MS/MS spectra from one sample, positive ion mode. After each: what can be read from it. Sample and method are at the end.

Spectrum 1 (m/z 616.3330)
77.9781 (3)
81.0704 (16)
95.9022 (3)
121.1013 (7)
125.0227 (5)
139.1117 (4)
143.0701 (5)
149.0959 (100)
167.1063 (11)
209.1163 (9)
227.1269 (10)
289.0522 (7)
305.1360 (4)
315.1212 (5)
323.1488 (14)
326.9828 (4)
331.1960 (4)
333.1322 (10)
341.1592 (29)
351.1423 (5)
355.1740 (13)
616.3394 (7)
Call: Best ion formula, uncertain: C30H50NO12+. This ion alone may not settle the call. Elutes at 6.0 min.

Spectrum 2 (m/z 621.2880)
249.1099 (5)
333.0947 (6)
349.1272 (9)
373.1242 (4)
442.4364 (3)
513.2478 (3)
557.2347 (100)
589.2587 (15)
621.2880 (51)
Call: Best ion formula, uncertain: C30H46NaO12+. Elutes at 6.0 min.

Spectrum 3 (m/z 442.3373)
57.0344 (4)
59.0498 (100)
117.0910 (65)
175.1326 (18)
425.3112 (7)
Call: [M+NH4]+ of C21H44O8, probably PPG (7), CC(O)COC(C)COC(C)COC(C)COC(C)COC(C)COC(C)CO. Likely class: Organooxygen compounds. Elutes at 6.2 min.
Structure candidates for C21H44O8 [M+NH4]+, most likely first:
- PPG (7), CC(O)COC(C)COC(C)COC(C)COC(C)COC(C)COC(C)CO (0.86)
- CC(O)COCC(C)OCC(C)OCC(C)OCC(C)OCC(C)OCC(C)O (0.03)
- other (0.11)

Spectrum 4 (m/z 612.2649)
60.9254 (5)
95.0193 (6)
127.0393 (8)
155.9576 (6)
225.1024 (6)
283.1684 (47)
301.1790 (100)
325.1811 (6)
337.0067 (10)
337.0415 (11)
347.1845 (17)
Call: Best ion formula, uncertain: C29H42NO13+. Elutes at 6.2 min.

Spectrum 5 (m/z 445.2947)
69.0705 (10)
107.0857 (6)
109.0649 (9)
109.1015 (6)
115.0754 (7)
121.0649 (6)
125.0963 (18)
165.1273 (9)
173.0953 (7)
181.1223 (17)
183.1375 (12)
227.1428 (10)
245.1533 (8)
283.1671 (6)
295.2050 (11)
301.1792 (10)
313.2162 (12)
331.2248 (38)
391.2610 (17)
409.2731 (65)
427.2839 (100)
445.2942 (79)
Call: Precursor loses H2O to 427.2839, 2 H2O to 409.2731. Ion C27H41O5+, likely [M+H]+ of C27H40O5; structure open. Elutes at 6.3 min.
Structure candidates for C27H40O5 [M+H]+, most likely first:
- CC1CCC2(OC1)OC1CC3C4CCC5=CC(O)C(O)CC5(C)C4CC(=O)C3(C)C1C2C (0.19)
- CC1CCC2(OC1)OC1CC3C4CCC5CC(O)(O)CCC5(C)C4=CC(=O)C3(C)C1C2C (0.05)
- other (0.76)

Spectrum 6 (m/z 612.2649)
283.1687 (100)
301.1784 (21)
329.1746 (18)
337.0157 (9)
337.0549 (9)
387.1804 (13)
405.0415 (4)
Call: Best ion formula, uncertain: C29H42NO13+. Elutes at 6.3 min.

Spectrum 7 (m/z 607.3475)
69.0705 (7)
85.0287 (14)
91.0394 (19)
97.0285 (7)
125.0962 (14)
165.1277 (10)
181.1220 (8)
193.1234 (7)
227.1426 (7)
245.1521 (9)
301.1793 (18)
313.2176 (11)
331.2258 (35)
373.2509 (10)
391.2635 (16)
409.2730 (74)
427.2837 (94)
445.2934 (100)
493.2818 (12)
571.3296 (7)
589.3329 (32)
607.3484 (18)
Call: Precursor loses C6H10O5 to 445.2934, C6H12O6 to 427.2837. Ion C33H51O10+, likely [M+H]+ of C33H50O10; structure open. Elutes at 6.4 min.

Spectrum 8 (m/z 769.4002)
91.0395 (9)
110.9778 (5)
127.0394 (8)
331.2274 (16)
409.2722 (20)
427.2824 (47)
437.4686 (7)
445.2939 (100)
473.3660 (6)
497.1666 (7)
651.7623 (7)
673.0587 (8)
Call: Precursor loses C12H20O10 to 445.2939. Ion C39H61O15+, likely [M+H]+ of C39H60O15; structure open. Elutes at 6.4 min.
Structure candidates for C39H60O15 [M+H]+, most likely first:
- CC1COC2(CC1O)OC1CC3C4CC=C5CC(OC6OC(CO)C(OC7OC(CO)C(O)C(O)C7O)C(O)C6O)CCC5(C)C4CC(=O)C3(C)C1C2C (0.16)
- other (0.84)

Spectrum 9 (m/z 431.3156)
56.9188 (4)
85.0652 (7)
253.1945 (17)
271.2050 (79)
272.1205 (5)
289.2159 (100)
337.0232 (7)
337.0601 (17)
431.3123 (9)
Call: Ion C27H43O4+, likely [M+H]+ of C27H42O4; structure open. Elutes at 6.4 min.
Structure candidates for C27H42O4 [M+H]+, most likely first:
- 1beta-Hydroxycrabbogenin, C=C1CCC2(OC1)OC1CC3C4CCC5CC(O)CC(O)C5(C)C4CCC3(C)C1C2C (0.10)
- CC1C2C(CC3C4CCC5CC(O)CCC5(C)C4C=CC32C)OC12CCC(C)(O)CO2 (0.03)
- other (0.87)

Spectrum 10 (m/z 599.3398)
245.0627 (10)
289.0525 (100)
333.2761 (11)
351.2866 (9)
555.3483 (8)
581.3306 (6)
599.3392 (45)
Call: Tentative formulas, best first: C29H52NaO11+ (83% of fragment height). Elutes at 6.7 min.

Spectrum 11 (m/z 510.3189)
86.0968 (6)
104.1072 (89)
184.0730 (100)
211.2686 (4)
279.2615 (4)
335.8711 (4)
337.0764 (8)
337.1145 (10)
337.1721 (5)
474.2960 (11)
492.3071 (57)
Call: Precursor loses H2O to 492.3071, 2 H2O to 474.2960. Tentatively the lipid LPC 16:1;O (C24H48NO8P, [M+H]+). Elutes at 6.7 min.

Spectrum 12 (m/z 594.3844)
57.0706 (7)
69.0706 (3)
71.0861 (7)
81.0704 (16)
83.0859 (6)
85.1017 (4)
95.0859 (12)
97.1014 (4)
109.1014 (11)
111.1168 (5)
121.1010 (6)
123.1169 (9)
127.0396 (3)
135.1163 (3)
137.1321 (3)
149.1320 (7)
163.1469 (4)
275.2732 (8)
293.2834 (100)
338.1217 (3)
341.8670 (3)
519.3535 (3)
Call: Low-mass fragments fit 149.1320 C11H17+, 123.1169 C9H15+, 109.1014 C8H13+, 95.0859 C7H11+, 83.0859 C6H11+, 81.0704 C6H9+, 71.0861 C5H11+, 57.0706 C4H9+. Tentative formulas, best first: C29H56NO11+ (96% of fragment height). Elutes at 6.7 min.

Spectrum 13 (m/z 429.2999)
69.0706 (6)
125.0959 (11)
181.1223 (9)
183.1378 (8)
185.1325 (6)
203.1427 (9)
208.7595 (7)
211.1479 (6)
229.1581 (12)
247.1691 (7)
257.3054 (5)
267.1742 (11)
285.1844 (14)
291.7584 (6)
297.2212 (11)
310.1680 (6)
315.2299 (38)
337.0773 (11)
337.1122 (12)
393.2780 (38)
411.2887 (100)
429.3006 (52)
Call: Precursor loses H2O to 411.2887, 2 H2O to 393.2780. Ion C27H41O4+, likely [M+H]+ of C27H40O4; structure open. Elutes at 6.8 min.

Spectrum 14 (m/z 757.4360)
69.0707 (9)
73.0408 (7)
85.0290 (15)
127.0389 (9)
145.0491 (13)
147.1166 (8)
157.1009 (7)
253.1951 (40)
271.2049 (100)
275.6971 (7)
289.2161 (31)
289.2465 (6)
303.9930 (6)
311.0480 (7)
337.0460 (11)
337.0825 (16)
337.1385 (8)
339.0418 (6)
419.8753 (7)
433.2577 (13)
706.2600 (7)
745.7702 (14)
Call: Ion C39H65O14+, likely [M+H]+ of C39H64O14; structure open. Elutes at 6.8 min.

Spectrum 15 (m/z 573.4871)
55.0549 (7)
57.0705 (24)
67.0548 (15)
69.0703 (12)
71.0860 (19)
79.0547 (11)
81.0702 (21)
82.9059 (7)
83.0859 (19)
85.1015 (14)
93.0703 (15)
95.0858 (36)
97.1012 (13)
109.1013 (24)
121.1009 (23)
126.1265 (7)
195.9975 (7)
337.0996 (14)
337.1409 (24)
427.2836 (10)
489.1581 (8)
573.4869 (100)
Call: Best ion formula, uncertain: C37H65O4+. Elutes at 7.1 min.

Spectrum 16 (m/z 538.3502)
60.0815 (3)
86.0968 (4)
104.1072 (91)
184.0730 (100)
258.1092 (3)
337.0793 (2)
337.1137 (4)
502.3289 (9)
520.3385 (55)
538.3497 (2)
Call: Precursor loses H2O to 520.3385. Likely the lipid LPC 18:1;O (C26H52NO8P, [M+H]+). Elutes at 7.2 min.

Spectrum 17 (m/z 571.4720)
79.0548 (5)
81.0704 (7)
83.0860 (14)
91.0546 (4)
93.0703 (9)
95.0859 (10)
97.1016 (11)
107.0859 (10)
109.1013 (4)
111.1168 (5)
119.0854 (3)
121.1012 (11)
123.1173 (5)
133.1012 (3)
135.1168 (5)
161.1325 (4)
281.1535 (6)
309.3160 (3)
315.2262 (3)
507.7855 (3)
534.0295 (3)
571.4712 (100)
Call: Best ion formula, uncertain: C37H63O4+. Elutes at 7.2 min.

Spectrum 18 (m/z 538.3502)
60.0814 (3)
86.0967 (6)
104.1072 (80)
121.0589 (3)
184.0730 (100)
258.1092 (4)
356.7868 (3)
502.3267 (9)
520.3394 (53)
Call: Precursor loses H2O to 520.3394. Likely the lipid LPC 18:1;O (C26H52NO8P, [M+H]+). Elutes at 7.2 min.

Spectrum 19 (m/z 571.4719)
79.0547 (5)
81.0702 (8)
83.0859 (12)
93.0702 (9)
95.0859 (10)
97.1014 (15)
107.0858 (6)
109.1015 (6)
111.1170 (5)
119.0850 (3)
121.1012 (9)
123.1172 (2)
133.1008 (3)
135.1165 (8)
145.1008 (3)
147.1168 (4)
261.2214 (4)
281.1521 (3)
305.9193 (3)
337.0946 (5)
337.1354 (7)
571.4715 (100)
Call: Best ion formula, uncertain: C37H63O4+. Elutes at 7.2 min.

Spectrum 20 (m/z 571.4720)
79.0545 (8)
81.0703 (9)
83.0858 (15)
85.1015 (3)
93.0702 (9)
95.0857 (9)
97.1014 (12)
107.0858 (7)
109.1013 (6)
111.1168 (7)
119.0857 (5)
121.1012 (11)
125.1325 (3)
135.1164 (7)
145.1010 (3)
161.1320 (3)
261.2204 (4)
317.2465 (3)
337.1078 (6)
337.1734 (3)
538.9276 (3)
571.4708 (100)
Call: Best ion formula, uncertain: C37H63O4+. Elutes at 7.2 min.

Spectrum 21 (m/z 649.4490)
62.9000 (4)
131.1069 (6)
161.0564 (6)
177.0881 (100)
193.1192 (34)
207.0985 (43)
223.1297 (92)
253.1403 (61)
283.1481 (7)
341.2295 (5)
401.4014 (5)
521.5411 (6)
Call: Low-mass fragments fit 131.1069 C7H15O2+. Tentative formulas, best first: C32H66NaO11+ (88% of fragment height). Elutes at 7.2 min.

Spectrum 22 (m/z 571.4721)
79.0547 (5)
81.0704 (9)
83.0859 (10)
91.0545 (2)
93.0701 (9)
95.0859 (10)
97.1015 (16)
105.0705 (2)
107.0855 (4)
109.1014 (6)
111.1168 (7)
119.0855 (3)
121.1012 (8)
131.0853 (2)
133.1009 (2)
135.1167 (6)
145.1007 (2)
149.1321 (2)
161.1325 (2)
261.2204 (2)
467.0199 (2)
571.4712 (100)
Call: Best ion formula, uncertain: C37H63O4+. Elutes at 7.3 min.

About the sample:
Source: Salvia apiana
MS platform: Orbitrap Fusion
Setting: botanical garden, adult live plants
Material: stem
Study: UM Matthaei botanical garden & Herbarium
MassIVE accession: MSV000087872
